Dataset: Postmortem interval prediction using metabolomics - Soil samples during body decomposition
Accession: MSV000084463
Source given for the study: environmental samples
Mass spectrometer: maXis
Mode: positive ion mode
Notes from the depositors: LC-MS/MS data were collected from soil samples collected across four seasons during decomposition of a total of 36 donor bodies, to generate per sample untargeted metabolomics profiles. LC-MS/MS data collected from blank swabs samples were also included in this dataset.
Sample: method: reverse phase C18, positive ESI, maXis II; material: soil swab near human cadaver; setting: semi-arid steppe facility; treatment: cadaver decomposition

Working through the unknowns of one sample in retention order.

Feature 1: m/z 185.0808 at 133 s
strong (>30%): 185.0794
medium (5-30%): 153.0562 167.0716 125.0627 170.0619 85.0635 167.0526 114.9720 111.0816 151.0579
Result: Composition C9H13O4+; not identified further. Possibly formed in the source.

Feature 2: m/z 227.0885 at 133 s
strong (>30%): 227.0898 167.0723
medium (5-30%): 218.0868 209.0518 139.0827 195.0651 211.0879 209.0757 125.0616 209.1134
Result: Tentative composition C11H15O5+. This scan alone may not settle the call. Some main peaks are unassigned, so the spectrum may be mixed.

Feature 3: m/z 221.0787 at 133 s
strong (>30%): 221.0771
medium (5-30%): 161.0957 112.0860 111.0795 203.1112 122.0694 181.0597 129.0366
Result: Composition C10H14NaO4+; not identified further. Another ion of the same compound would help confirm this.

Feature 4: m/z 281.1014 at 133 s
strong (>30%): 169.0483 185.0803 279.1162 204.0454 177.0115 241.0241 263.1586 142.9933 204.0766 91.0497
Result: Composition C14H17O6+; not identified further. Possibly formed in the source. Some main peaks are unassigned, so the spectrum may be mixed.

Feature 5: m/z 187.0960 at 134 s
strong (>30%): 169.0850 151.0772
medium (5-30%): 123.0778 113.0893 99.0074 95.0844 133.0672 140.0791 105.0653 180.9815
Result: C9H15O4+; most likely C9H14O4 as [M+H]+. No structure assigned. Confidence 0.81.
Ranked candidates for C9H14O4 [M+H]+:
0.25 3-(4,4-dimethyl-5-oxooxolan-2-yl)propanoic acid, CC1(C)CC(CCC(=O)O)OC1=O
0.05 2-(1-hydroxypropyl)-3,4-dihydro-2H-pyran-6-carboxylic acid, CCC(O)C1CCC=C(C(=O)O)O1
0.04 3-(3,3-dimethyl-5-oxooxolan-2-yl)propanoic acid, CC1(C)CC(=O)OC1CCC(=O)O
0.66 none of these
Assigned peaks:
95.0844 C7H11+
99.0074 C4H3O3+
151.0772 C9H11O2+
169.0850 C9H13O3+

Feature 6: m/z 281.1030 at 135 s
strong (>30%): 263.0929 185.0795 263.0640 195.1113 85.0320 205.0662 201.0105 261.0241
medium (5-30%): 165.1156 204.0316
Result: Neutral losses: H2O to 263.0929.

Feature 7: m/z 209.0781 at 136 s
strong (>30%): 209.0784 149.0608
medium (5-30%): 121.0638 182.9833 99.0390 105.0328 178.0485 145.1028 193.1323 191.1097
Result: Tentative composition C11H13O4+. This scan alone may not settle the call.

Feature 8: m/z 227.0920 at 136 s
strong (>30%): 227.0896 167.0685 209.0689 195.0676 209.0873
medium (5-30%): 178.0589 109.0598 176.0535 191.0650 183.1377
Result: Tentative composition C11H15O5+. This scan alone may not settle the call. Some main peaks are unassigned, so the spectrum may be mixed.

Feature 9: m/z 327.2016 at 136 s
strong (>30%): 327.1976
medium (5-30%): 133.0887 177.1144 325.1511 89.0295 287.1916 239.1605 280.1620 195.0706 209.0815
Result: Tentative composition C14H31O8+.

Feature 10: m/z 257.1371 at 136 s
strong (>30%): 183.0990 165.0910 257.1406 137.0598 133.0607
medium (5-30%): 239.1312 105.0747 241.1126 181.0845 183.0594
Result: Tentative composition C13H21O5+. This scan alone may not settle the call.

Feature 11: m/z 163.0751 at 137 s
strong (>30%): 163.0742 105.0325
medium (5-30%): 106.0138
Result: Composition C10H11O2+; not identified further. This scan alone may not settle the call. Confidence 0.98.
Ranked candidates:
0.34 Allyl benzoate, C=CCOC(=O)c1ccccc1 as [M+H]+
0.10 Benzoylacetone, CC(=O)CC(=O)c1ccccc1 as [M+H]+
0.05 3-hydroxypropyl benzoate, O=C(OCCCO)c1ccccc1 as [M+H-H2O]+
0.51 none of these
Assigned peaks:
105.0325 C7H5O+
163.0742 C10H11O2+ (precursor)

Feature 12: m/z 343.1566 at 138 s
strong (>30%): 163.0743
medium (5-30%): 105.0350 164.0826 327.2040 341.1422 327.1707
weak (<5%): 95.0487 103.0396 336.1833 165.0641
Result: Likely Di(propylene glycol) dibenzoate, CC(COCC(C)OC(=O)c1ccccc1)OC(=O)c1ccccc1 (C20H22O5, [M+H]+). This scan alone may not settle the call. Confidence 0.73.
Ranked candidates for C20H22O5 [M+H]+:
0.73 Di(propylene glycol) dibenzoate, CC(COCC(C)OC(=O)c1ccccc1)OC(=O)c1ccccc1
0.03 2-(2-benzoyloxypropoxy)propyl benzoate, CC(COC(=O)c1ccccc1)OCC(C)OC(=O)c1ccccc1
0.24 none of these
Assigned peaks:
95.0487 C6H7O+
105.0350 C7H5O+ benzoyl
163.0743 C10H11O2+ (*CC(C)OC(=O)c1ccccc1)

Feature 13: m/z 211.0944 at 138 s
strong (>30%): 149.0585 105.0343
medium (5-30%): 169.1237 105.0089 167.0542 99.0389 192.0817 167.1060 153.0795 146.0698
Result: Composition C11H15O4+; not identified further. This scan alone may not settle the call.

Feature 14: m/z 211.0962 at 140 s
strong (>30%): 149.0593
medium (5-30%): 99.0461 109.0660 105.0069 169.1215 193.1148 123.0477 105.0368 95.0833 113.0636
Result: Composition C11H15O4+; not identified further. This scan alone may not settle the call.

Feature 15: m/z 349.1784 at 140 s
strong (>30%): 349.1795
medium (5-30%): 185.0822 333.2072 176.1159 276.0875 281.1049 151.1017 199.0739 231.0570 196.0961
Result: Tentative composition C14H30NaO8+. Another ion of the same compound would help confirm this.
